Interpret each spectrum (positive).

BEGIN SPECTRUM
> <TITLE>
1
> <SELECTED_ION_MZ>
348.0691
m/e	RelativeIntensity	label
113.963	0.09
136.922	0.08
146.939	0.07
149.058	0.11
154.025	0.06	C8H5NNaO+
172.033	0.68
173.034	0.12
186.055	0.10	C11H8NO2+
217.034	0.06	C8H9O7+
219.970	0.08
221.983	0.06
231.977	0.07
237.979	0.08
286.009	0.09
306.005	0.09
345.006	0.11
346.086	0.10
348.066	1.00	precursor
END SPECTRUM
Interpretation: Tentative composition C14H15NNaO8+. Another ion of the same compound would help confirm this. Retention 85 s.

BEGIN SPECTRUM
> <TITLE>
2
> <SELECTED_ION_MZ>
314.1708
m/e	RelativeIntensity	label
105.031	0.06
118.085	0.04
127.075	0.02
141.099	0.14
149.058	1.00
149.108	0.03
150.059	0.06
152.052	0.02
152.076	0.02
169.094	0.23
170.098	0.05
180.085	0.02
193.042	0.03
197.091	0.15	C9H13N2O3+
218.926	0.02
253.139	0.02
268.167	0.02
279.241	0.02
291.073	0.03
296.165	0.02
314.174	0.12
END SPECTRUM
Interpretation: Tentative composition C14H24N3O5+. Another ion of the same compound would help confirm this. Retention 144 s.

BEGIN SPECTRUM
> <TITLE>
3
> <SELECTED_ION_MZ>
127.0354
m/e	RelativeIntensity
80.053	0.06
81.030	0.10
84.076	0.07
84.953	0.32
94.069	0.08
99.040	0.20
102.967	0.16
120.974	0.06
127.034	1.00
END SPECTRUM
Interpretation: Mass differences fit CO to 99.040, CH2O2 to 81.030. No confident formula. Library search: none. Retention 77 s.

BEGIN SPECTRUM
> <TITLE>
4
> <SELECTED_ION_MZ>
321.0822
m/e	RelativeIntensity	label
85.022	0.04
103.034	0.03
113.019	0.06
127.036	0.10
131.030	0.04
141.015	0.14
145.047	1.00	C6H9O4+
146.051	0.04
159.028	0.12	C6H7O5+
END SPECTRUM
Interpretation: Ion C12H17O10+, likely [M+H]+ of C12H16O10; structure open. Likely class: Organooxygen compounds. Retention 27 s.

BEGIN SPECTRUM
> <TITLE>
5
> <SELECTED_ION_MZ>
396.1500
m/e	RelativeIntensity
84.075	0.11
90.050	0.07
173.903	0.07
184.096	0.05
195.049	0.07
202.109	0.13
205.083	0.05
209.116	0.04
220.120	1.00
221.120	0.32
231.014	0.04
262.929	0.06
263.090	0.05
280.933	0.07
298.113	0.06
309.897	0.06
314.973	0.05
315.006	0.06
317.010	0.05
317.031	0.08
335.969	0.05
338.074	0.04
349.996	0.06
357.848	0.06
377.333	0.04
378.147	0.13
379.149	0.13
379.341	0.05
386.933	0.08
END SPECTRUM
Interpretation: Composition C15H26NO11+; not identified further. This scan alone may not settle the call. Retention 44 s.

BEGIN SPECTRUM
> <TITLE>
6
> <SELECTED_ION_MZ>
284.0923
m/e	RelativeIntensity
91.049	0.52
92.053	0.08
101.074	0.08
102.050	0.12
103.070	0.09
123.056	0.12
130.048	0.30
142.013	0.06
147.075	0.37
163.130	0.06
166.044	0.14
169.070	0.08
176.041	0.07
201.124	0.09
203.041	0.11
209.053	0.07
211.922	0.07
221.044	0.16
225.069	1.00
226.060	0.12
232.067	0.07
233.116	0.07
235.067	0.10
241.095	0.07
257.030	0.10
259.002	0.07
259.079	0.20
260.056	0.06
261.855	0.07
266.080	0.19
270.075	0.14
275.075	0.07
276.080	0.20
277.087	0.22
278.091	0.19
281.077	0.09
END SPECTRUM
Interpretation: Mass differences fit H2O to 266.080. By mass alone: 142.013 C5H4NO4+. No confident formula. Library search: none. Retention 132 s.

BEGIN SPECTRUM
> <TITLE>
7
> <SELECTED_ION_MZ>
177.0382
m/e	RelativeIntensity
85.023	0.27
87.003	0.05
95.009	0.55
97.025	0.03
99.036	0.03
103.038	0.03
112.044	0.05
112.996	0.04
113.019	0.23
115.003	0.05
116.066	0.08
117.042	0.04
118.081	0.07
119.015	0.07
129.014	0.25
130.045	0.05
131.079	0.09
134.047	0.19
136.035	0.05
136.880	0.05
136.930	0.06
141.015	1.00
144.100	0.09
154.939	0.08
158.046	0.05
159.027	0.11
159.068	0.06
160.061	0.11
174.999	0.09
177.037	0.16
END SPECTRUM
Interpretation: Composition C6H9O6+; not identified further. This scan alone may not settle the call. Some main peaks are unassigned, so the spectrum may be mixed. Retention 18 s.

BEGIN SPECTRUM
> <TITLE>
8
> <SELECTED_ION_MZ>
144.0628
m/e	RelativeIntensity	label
84.954	0.03
86.051	0.03
87.042	0.04	C4H7O2+ (H4NNaO lost)
98.058	0.12	C3H9NNaO+ (CH2O2 lost)
144.064	1.00	precursor
END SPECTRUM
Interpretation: Tentative composition C4H11NNaO3+. Retention 26 s.

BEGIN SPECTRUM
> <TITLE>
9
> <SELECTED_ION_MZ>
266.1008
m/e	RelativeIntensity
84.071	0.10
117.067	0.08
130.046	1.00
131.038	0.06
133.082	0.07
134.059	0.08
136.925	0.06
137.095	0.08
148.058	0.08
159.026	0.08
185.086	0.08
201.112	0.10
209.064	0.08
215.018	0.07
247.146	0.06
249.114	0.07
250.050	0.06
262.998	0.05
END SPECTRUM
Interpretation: Composition C13H16NO5+; not identified further. This scan alone may not settle the call. Some main peaks are unassigned, so the spectrum may be mixed. Retention 147 s.

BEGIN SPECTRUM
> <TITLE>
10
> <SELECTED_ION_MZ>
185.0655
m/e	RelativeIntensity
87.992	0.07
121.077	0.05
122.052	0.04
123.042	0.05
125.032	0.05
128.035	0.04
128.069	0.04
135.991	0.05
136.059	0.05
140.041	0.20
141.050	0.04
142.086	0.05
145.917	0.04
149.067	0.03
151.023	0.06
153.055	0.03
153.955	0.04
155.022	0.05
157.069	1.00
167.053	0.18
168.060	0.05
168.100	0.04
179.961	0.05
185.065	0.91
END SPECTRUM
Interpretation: Composition C6H9N4O3+; not identified further. May be an in-source fragment. Retention 24 s.

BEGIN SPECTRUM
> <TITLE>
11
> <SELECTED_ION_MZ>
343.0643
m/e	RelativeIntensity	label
105.030	0.07	C5H6NaO+
150.050	0.19
152.026	0.07
163.070	0.24
164.079	0.05
165.077	0.04
167.030	1.00	C6H8NaO4+
167.062	0.07
168.034	0.05
175.048	0.05
181.012	0.04	C8H5O5+
185.035	0.07
185.065	0.05	C5H13O7+
188.051	0.04
197.089	0.06
199.025	0.14	C8H7O6+
216.960	0.06
217.033	0.13	C8H9O7+
220.000	0.07
229.137	0.05
247.038	0.05
252.917	0.04
286.958	0.04
295.058	0.08
326.087	0.11
327.097	0.06
329.094	0.05
341.044	0.04
343.063	0.75	precursor
END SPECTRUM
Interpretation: Tentative composition C12H16NaO10+. This scan alone may not settle the call. Retention 27 s.

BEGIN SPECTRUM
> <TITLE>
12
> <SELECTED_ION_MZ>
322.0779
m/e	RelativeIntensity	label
85.041	0.04
86.054	0.05
86.092	0.04
98.058	0.04
99.004	0.05
114.063	0.10
127.019	0.04
127.037	0.07	C6H7O3+
131.029	0.04
132.102	0.06
141.014	0.10
145.048	1.00	C6H9O4+
145.097	0.06
146.049	0.04
151.108	0.07
166.047	0.05
176.028	0.04
181.035	0.05	C5H9O7+
185.065	0.06	C5H13O7+
194.041	0.09
196.022	0.06	C8H6NO5+
204.060	0.04
212.054	0.10	C9H10NO5+
213.005	0.04
213.057	0.05
222.026	0.06	C6H8NO8+
223.018	0.06
240.050	0.06	C10H10NO6+ (CH6O4 lost)
246.966	0.04
250.064	0.05
258.063	0.18
276.064	0.09
286.059	0.12
304.069	0.11
312.679	0.04
314.142	0.04
END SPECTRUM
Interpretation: Ion C11H16NO10+, likely [M+H]+ of C11H15NO10; structure open. Likely class: Carboxylic acids and derivatives. This scan alone may not settle the call. Retention 23 s.
Possible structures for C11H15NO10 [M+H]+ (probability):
O=C(O)CCC(NC(=O)CC(O)(CC(=O)O)C(=O)O)C(=O)O (15%)
O=C(O)CCC(NC(=O)C(O)(CC(=O)O)CC(=O)O)C(=O)O (5%)
other (80%)

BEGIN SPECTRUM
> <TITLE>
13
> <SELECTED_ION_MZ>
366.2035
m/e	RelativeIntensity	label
120.067	0.12
135.039	0.13	C3H7N2O4+
136.926	0.18
166.087	0.39	C9H12NO2+
173.123	0.46
176.072	0.20
184.109	0.13
191.106	0.14	C12H15O2+
193.083	0.12
201.122	1.00	C9H17N2O3+
207.107	0.15
213.959	0.16
232.913	0.22
238.096	0.13
253.072	0.16
253.119	0.71
254.127	0.11	C15H16N3O+
274.983	0.12
285.009	0.14
288.089	0.18
289.056	0.21
335.872	0.12
359.064	0.16
END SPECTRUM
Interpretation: Tentatively Leu-Ser-Phe, CC(C)CC(N)C(=O)NC(CO)C(=O)NC(Cc1ccccc1)C(=O)O or a related isomer (C18H27N3O5, [M+H]+). Likely class: Polypeptides. This scan alone may not settle the call. Retention 146 s.
Possible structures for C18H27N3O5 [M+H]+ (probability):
Leu-Ser-Phe, CC(C)CC(N)C(=O)NC(CO)C(=O)NC(Cc1ccccc1)C(=O)O (26%)
Ile-Ser-Phe, CCC(C)C(N)C(=O)NC(CO)C(=O)NC(Cc1ccccc1)C(=O)O (8%)
other (66%)

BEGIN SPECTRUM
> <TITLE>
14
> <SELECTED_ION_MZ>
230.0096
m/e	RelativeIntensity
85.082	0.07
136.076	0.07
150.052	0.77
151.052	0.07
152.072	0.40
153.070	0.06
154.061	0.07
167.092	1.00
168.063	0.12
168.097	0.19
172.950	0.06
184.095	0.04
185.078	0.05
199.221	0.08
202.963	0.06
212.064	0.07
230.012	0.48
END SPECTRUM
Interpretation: Tentative composition C8H8NO5S+. This scan alone may not settle the call. Some main peaks are unassigned, so the spectrum may be mixed. Retention 35 s.

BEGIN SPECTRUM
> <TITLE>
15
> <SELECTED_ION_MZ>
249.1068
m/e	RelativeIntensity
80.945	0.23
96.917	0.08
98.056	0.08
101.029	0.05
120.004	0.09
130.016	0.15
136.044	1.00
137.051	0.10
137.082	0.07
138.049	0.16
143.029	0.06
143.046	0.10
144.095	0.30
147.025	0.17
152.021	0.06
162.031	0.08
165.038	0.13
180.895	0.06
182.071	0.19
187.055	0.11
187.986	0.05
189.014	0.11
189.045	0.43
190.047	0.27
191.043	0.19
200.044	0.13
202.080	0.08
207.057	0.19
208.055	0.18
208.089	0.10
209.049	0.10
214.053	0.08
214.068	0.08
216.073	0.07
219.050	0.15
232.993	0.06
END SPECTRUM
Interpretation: Tentative composition C8H14N6NaO2+. This scan alone may not settle the call. Some main peaks are unassigned, so the spectrum may be mixed. Retention 14 s.

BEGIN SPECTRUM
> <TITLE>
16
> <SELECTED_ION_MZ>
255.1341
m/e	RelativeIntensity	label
96.072	0.07
120.078	0.08
132.094	0.10
147.101	0.04	C7H15O3+
148.109	0.65
158.094	0.14	C11H12N+ (CH7NO4 lost)
163.122	0.07	C10H15N2+ (C2H4O4 lost)
163.193	0.04
171.034	0.05
175.122	1.00	C11H15N2+ (CH4O4 lost)
176.027	0.06
176.125	0.23
178.108	0.06	C7H16NO4+ (C5H3N lost)
188.926	0.06
189.104	0.07
191.116	0.11	C11H15N2O+ (CH2O2 + H2O lost)
195.066	0.04	C10H11O4+ (C2H8N2 lost)
213.120	0.21	C10H17N2O3+ (C2H2O lost)
214.134	0.07
219.110	0.12	C12H15N2O2+ (2 H2O lost)
220.119	0.06
230.947	0.04
234.944	0.07
236.250	0.05
237.122	0.49	C12H17N2O3+ (H2O lost)
238.072	0.07
238.134	0.06
END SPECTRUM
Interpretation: Tentatively pyrraline, NC(CCCCn1c(C=O)ccc1CO)C(=O)O (C12H18N2O4, [M+H]+). Likely class: Carboxylic acids and derivatives. Retention 71 s.
Possible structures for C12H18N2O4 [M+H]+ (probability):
pyrraline, NC(CCCCn1c(C=O)ccc1CO)C(=O)O (63%)
NCCCCC(C(=O)O)n1c(C=O)ccc1CO (in silico) (3%)
other (34%)

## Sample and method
Organism: Homo sapiens
Mass spectrometer: maXis
Material: urine
Clinical group: healthy
Title: DrugMetabolism
Repository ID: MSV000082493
